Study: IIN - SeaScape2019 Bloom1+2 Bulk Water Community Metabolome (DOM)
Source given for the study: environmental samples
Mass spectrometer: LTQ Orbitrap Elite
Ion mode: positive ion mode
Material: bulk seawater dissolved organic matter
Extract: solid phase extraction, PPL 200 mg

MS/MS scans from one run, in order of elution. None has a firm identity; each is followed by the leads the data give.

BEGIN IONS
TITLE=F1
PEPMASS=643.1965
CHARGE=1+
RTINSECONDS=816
149.023 5 C8H5O3+
185.081 2 C9H13O4+
193.049 6 C10H9O4+
277.068 11 C12H14NaO6+
291.046 4 C12H12NaO7+
324.153 3
375.141 7 C18H24NaO7+
389.120 22 C18H22NaO8+
513.134 9 C24H26NaO11+
527.115 4 C24H24NaO12+
541.165 2 C26H30NaO11+
571.177 28 C27H32NaO12+ (loss of C3H4O2)
585.194 13
643.198 100 C30H36NaO14+ (precursor)
END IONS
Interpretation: Likely formula C30H36O14 ([M+Na]+, ion C30H36NaO14+).

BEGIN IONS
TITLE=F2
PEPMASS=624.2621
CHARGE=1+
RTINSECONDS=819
117.054 72 C5H9O3+
149.022 11 C8H5O3+
163.039 25 C9H7O3+
193.049 16 C10H9O4+
281.101 75 C14H17O6+
295.117 11 C15H19O6+
309.096 77 C15H17O7+
385.091 23
417.119 9
429.117 61
473.143 100
501.136 10
545.163 19
624.264 13 C30H42NO13+ (precursor)
END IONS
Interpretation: Best ion formula, uncertain: C30H42NO13+. Another ion of the same compound would help confirm this.

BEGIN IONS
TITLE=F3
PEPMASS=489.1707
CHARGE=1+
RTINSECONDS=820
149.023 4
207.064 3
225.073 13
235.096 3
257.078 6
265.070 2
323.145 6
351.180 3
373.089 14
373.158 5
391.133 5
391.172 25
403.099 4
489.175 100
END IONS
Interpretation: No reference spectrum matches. No confident formula.

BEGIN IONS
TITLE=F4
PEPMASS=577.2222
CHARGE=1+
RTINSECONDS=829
149.023 5 C8H5O3+
193.049 4 C10H9O4+
227.052 4 C8H12NaO6+
251.054 2 C12H11O6+
255.084 4 C10H16NaO6+
323.148 14 C17H23O6+
363.140 13 C17H24NaO7+
375.140 5 C18H24NaO7+
385.090 3
461.140 32 C21H26NaO10+
462.144 4
491.149 2
505.333 11
577.224 100 C27H38NaO12+ (precursor)
END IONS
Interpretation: Likely formula C27H38O12 ([M+Na]+, ion C27H38NaO12+).

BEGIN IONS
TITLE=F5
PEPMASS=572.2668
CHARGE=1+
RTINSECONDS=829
59.049 22 C3H7O+
103.075 8 C5H11O2+
115.075 3
117.091 17 C6H13O2+
131.070 100 C6H11O3+
175.133 5 C9H19O3+
189.112 3
END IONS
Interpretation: Likely formula C27H38O12 ([M+NH4]+, ion C27H42NO12+).

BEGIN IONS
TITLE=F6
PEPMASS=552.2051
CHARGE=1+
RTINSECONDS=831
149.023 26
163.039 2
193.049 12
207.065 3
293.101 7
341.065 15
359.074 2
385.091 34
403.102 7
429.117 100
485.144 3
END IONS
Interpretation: Likely formula C26H30O12 ([M+NH4]+, ion C26H34NO12+). Much of the strong signal is not assigned to this ion.

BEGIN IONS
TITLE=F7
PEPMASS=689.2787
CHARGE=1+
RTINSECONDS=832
220.060 2
241.133 9 C15H17N2O+
254.104 4
267.112 100 C16H15N2O2+
284.115 5
285.122 20 C16H17N2O3+
299.138 4 C17H19N2O3+
339.097 5 C18H15N2O5+
373.138 3
399.117 14 C20H19N2O7+
419.183 2
420.190 6 C24H26N3O4+
END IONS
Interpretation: Best ion formula, uncertain: C36H41N4O10+.

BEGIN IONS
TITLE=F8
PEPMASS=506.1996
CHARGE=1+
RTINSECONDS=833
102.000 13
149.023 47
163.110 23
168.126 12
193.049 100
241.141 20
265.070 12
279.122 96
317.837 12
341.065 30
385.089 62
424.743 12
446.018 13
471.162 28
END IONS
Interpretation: Best ion formula, uncertain: C25H32NO10+. Another ion of the same compound would help confirm this.

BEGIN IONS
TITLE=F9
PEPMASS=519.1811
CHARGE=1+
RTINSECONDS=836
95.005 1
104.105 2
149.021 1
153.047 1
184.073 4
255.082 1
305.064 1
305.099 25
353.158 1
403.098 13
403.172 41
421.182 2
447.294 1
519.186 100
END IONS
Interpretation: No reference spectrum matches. No confident formula.

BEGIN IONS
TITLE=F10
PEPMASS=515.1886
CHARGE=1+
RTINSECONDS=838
73.064 12 C4H9O+
131.070 55 C6H11O3+
132.073 13
149.023 43 C8H5O3+
189.054 12 C11H9O3+
193.049 55 C10H9O4+
199.075 5 C13H11O2+
217.086 12 C13H13O3+
237.075 9 C12H13O5+
341.065 28 C18H13O7+
359.075 40 C18H15O8+
385.091 91 C20H17O8+
399.108 5 C21H19O8+
429.117 100 C22H21O9+ (loss of C5H10O)
END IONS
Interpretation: Best ion formula, uncertain: C27H31O10+.

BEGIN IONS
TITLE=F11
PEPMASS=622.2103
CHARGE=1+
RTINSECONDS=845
149.023 33 C8H5O3+
185.060 6 C12H9O2+
193.049 16 C10H9O4+
247.097 6
267.084 4
269.065 4 C12H13O7+
293.101 53 C15H17O6+
295.081 40 C14H15O7+
341.064 20 C18H13O7+
385.091 100 C20H17O8+
403.101 25 C20H19O9+
429.115 17
473.146 4
529.171 6
END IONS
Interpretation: Best ion formula, uncertain: C29H36NO14+.

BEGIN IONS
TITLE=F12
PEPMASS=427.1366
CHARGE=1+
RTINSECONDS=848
69.070 13 C5H9+
149.023 45 C8H5O3+
193.049 60 C10H9O4+
194.053 2
199.075 6 C13H11O2+
217.085 38 C13H13O3+
218.089 2
261.112 11 C15H17O4+
341.065 28 C18H13O7+ (loss of C5H10O)
342.068 2
359.075 80 C18H15O8+ (loss of C5H8)
360.079 6
401.123 2
427.138 100 C23H23O8+ (precursor)
END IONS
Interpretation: Best ion formula, uncertain: C23H23O8+. May be an in-source fragment.

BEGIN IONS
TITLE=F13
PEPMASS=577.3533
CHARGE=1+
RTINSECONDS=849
117.054 7 C5H9O3+
147.044 1 C9H7O2+
161.081 1
227.052 10
231.137 3 C15H19O2+
232.141 1
255.084 2
275.163 2 C17H23O3+
325.125 5
351.143 2
461.142 3
505.334 30 C24H50NaO9+ (loss of C3H4O2)
506.337 2
577.354 100 C27H54NaO11+ (precursor)
END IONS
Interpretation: Likely formula C27H54O11 ([M+Na]+, ion C27H54NaO11+).
Structure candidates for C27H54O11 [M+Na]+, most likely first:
- CCCCCCCCOCCOCCOCCOCCOCCOCCOCCOCCOCCC(=O)O (0.34)
- CCCCCCCCOCCOCCOCCOCCOCCOCCOCCOCCOCC(=O)OC (0.20)
- something else (0.46)

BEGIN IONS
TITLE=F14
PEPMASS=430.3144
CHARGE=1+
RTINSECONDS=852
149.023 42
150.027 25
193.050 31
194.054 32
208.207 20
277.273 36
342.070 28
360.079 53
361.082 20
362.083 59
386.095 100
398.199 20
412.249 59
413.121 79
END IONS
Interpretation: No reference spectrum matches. No confident formula.

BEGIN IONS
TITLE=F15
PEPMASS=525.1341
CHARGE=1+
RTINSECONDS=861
149.023 1 C8H5O3+
171.005 1
235.096 2 C13H15O4+
257.078 4 C13H14NaO4+
291.047 1 C12H12NaO7+
337.128 1 C17H21O7+
359.109 1 C17H20NaO7+
467.130 11 C23H24NaO9+ (loss of C2H2O2)
468.133 2
525.135 100 C25H26NaO11+ (precursor)
END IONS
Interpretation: Likely formula C25H26O11 ([M+Na]+, ion C25H26NaO11+).
